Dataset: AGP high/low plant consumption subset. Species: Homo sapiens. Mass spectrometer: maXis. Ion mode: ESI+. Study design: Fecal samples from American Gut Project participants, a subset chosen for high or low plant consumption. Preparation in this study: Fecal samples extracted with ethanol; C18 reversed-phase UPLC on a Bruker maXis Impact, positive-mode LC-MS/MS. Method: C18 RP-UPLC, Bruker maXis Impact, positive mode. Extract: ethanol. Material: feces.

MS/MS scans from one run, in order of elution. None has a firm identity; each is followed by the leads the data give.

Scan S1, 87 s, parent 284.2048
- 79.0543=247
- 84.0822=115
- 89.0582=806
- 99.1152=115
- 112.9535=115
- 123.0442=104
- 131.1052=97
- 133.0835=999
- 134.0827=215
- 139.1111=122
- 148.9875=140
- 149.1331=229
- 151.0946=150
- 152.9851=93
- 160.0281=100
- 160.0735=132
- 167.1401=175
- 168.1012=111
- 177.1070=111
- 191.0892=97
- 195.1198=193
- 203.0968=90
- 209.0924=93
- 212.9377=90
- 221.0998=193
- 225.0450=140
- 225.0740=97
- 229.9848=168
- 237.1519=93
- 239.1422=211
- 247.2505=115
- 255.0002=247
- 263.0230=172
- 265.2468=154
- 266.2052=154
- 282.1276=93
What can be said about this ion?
Fragments with one fitting formula: 139.1111 C9H15O+, 79.0543 C6H7+.

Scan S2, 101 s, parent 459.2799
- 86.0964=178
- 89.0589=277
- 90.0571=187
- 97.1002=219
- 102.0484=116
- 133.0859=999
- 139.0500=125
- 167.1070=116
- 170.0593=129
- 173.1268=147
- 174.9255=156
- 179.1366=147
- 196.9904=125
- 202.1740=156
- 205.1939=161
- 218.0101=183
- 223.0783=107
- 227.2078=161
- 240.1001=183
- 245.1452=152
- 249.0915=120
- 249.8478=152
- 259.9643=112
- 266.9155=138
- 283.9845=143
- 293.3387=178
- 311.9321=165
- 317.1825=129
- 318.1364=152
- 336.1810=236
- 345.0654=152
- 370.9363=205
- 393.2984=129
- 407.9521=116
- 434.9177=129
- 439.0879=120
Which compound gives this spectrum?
Fragments with one fitting formula: 133.0859 C6H13O3+, 97.1002 C7H13+, 89.0589 C4H9O2+, 86.0964 C5H12N+. Often a marker: 133.0859 (polyethylene glycol unit), 89.0589 (polyethylene glycol unit), 86.0964 (leucine or isoleucine immonium); isomers are possible.

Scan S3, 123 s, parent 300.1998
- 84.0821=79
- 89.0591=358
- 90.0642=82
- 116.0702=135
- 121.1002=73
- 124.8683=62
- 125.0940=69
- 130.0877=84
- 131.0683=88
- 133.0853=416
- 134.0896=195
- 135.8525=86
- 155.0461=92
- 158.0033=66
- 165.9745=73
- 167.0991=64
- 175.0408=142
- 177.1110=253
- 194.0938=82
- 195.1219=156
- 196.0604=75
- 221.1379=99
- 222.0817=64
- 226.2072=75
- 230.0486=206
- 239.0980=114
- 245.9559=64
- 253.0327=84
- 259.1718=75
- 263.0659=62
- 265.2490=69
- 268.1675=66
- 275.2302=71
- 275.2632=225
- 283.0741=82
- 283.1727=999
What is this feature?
Tentatively Hexaethylene glycol, OCCOCCOCCOCCOCCOCCO (C12H26O7, [M+NH4]+). This scan alone may not settle the call.
Candidates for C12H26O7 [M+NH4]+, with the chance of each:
Hexaethylene glycol, OCCOCCOCCOCCOCCOCCO 0.52
not listed 0.48
Annotated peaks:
89.0591 = C4H9O2+
121.1002 = C9H13+ (C3H17NO7 lost)
133.0853 = C6H13O3+ (C6H17NO4 lost)
195.1219 = C8H19O5+ (C4H11NO2 lost)
221.1379 = C10H21O5+ (C2H9NO2 lost)
283.1727 = C12H27O7+ (NH3 lost)

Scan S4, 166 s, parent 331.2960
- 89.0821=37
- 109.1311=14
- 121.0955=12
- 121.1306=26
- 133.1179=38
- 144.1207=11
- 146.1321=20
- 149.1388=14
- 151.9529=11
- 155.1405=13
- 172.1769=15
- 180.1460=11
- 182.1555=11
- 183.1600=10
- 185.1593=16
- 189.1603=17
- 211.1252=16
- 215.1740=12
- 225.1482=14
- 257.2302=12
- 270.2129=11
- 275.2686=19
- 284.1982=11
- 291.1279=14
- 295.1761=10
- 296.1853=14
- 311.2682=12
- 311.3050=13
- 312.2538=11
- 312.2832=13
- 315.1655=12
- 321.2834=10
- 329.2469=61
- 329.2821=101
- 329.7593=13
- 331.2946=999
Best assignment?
Fragments with one fitting formula: 121.0955 C4H13N2O2+.

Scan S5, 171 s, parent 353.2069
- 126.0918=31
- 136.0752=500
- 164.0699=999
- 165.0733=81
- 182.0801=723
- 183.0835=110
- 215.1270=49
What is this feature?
Ion formula probably C18H29N2O5+.
Annotated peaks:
136.0752 = C8H10NO+
164.0699 = C9H10NO2+ (C9H19NO3 lost)
182.0801 = C9H12NO3+ (C9H17NO2 lost)
215.1270 = C11H19O4+ (C7H10N2O lost)

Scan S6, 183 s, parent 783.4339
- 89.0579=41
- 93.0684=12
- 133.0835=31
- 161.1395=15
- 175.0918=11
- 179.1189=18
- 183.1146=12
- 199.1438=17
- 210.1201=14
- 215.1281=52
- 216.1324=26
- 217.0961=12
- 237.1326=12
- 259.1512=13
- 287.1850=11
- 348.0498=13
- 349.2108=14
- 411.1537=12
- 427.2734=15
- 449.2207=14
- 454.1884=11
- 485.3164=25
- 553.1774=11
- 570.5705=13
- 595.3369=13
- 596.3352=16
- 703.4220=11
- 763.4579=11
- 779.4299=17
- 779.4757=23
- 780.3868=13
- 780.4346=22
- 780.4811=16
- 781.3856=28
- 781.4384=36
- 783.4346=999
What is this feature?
Fragments with one fitting formula: 161.1395 C6H17N4O+, 93.0684 C7H9+.

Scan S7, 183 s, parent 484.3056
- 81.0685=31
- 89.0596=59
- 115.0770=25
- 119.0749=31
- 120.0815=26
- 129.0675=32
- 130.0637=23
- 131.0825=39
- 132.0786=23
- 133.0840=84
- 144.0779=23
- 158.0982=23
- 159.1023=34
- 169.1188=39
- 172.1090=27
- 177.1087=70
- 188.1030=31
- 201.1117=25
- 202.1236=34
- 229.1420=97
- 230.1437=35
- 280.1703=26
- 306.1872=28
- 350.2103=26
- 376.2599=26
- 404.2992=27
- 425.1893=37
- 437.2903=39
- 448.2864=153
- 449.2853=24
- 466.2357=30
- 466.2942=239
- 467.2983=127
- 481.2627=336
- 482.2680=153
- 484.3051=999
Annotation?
Ion formula probably C29H42NO5+.

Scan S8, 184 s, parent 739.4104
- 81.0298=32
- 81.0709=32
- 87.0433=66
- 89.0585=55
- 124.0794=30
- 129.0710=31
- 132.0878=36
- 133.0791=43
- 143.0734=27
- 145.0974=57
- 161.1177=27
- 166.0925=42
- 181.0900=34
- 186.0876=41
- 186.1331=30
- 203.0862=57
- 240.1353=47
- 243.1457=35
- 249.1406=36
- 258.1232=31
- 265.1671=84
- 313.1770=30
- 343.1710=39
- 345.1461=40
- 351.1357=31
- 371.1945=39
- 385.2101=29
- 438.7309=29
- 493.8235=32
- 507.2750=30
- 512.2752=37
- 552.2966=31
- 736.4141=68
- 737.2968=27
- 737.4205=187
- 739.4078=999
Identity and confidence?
Fragments with one fitting formula: 89.0585 C4H9O2+, 87.0433 C4H7O2+. Often a marker: 89.0585 (polyethylene glycol unit); isomers are possible.
